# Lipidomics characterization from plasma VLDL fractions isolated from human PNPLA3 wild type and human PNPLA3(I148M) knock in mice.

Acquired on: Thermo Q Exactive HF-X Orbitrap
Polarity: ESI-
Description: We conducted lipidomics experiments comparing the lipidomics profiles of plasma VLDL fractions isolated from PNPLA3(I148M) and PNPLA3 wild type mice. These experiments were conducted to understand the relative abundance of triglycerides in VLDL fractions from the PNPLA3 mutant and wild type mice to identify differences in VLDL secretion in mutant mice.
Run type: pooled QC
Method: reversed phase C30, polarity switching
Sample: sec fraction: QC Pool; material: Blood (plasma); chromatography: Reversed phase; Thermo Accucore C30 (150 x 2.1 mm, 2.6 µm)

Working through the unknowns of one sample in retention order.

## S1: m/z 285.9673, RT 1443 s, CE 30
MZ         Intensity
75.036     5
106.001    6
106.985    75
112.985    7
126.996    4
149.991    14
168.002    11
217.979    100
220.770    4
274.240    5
Reads as inorganic or metal-containing ion.

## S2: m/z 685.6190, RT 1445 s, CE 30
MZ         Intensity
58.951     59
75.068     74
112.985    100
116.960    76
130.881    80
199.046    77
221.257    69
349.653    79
Reads as inorganic or metal-containing ion.

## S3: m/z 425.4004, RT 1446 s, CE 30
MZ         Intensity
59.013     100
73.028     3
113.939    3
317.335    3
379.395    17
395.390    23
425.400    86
Ion formula C27H53O3-; adduct and structure open.

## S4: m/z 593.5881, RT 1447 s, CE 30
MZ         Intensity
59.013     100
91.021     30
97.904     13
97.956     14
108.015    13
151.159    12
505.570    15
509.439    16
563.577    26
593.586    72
Tentative composition C39H77O3-.

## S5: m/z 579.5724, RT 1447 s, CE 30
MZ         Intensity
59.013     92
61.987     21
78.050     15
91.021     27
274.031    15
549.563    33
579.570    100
Tentative composition C38H75O3-.

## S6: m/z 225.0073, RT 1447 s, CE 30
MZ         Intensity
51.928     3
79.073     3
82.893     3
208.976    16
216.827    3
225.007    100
Ranked ion formulas (unconfirmed): C9H6ClN2O3- (score 0.23, explains 37%).

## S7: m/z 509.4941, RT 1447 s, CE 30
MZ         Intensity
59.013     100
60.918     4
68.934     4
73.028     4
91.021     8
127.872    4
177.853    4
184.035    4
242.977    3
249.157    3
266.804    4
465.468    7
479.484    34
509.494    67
Tentative composition C33H65O3-.

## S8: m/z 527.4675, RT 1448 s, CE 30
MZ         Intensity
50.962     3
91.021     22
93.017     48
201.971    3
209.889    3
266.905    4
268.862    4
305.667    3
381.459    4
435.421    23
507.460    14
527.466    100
Tentative composition C32H63O5-. This ion alone may not settle the call.

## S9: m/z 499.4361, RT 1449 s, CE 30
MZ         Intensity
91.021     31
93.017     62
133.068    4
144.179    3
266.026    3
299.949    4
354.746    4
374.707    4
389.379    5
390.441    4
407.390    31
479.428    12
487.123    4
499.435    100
Tentative composition C30H59O5-. This ion alone may not settle the call.

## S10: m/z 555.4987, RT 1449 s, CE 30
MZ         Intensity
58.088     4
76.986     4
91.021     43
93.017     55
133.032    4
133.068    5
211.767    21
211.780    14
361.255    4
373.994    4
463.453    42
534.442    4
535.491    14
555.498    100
Tentative composition C34H67O5-. This ion alone may not settle the call. Much of the strong signal is not assigned to this ion.

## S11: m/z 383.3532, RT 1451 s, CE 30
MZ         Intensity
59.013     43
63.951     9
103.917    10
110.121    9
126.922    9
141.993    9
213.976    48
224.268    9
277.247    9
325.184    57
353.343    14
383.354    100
Ion formula C24H47O3-; adduct and structure open. A better scan would help confirm this.

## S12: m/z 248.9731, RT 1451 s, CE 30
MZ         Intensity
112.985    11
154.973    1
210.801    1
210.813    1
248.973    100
Reads as inorganic or metal-containing ion.

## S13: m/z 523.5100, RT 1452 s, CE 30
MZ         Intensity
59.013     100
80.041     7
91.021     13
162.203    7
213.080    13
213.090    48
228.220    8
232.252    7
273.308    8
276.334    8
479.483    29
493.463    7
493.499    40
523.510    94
Tentative composition C34H67O3-.

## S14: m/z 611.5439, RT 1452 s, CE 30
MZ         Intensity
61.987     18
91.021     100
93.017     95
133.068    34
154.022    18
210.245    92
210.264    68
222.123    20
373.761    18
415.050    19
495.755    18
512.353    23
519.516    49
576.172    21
No annotation.

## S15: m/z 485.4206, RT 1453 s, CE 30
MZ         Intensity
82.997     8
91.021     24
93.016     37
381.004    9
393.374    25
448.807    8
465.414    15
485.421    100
Tentative composition C29H57O5-. This ion alone may not settle the call. The spectrum may be mixed.

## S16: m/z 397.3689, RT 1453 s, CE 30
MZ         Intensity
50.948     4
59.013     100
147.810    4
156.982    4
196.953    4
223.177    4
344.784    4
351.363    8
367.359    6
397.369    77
Ion formula C25H49O3-; adduct and structure open.

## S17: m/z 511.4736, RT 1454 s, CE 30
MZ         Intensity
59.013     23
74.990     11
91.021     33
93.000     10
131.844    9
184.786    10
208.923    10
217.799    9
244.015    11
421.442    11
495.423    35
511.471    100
Tentative composition C32H63O4-. The spectrum may be mixed.

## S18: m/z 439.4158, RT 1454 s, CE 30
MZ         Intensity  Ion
57.894     3
59.013     66
62.998     3
87.044     12
110.076    3
125.077    3
150.915    3
393.410    14         C27H53O- (loss of CH2O2)
395.390    53         C26H51O2- (loss of C2H4O)
409.405    31         C27H53O2- (loss of CH2O)
439.416    100        C28H55O3- precursor
Ion formula C28H55O3-; adduct and structure open.

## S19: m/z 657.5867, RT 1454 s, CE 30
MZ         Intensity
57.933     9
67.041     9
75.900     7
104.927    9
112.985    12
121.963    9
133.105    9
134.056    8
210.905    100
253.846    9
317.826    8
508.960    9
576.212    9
Reads as inorganic or metal-containing ion.

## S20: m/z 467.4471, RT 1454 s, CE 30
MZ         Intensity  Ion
59.013     77         C2H3O2-
87.044     11         C4H7O2-
123.868    3
212.956    15
212.969    7
217.979    6
285.967    7
292.232    4
367.358    5          C24H47O2-
421.441    8          C29H57O- (loss of CH2O2)
423.421    48         C28H55O2- (loss of C2H4O)
437.436    34         C29H57O2- (loss of CH2O)
455.320    5
467.447    100        C30H59O3- precursor
Tentative composition C30H59O3-. A better scan would help confirm this.

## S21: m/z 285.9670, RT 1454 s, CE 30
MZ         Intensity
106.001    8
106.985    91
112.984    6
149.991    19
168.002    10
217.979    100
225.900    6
Reads as inorganic or metal-containing ion.

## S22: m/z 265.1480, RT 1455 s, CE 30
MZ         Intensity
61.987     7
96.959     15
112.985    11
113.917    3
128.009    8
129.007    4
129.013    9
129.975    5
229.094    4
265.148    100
Ion formula C12H25O4S-; adduct and structure open. The spectrum may be mixed.

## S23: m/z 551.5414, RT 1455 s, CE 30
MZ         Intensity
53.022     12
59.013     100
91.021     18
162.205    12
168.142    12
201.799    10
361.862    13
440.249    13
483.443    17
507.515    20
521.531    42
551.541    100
Ion formula C36H71O3-; adduct and structure open.

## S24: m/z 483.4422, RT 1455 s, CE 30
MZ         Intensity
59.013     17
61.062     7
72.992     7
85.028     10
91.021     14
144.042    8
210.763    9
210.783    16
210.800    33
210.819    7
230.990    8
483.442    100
Tentative composition C30H59O4-. The spectrum may be mixed.

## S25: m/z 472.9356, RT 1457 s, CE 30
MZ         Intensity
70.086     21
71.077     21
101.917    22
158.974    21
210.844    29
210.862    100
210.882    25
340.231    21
Reads as inorganic or metal-containing ion. The spectrum may be mixed.

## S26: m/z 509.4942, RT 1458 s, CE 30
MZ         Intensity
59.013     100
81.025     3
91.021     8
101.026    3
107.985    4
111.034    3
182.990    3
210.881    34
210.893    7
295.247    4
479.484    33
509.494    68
Tentative composition C33H65O3-.

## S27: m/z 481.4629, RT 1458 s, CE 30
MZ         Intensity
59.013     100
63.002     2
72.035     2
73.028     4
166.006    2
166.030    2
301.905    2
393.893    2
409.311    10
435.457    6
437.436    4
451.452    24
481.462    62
Ion formula C31H61O3-; adduct and structure open.

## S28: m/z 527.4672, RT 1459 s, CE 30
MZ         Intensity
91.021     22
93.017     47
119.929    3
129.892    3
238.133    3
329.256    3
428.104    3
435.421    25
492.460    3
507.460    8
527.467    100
Tentative composition C32H63O5-. This ion alone may not settle the call.

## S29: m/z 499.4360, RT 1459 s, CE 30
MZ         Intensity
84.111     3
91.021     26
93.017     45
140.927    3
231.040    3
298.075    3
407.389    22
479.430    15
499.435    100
Tentative composition C30H59O5-. This ion alone may not settle the call.
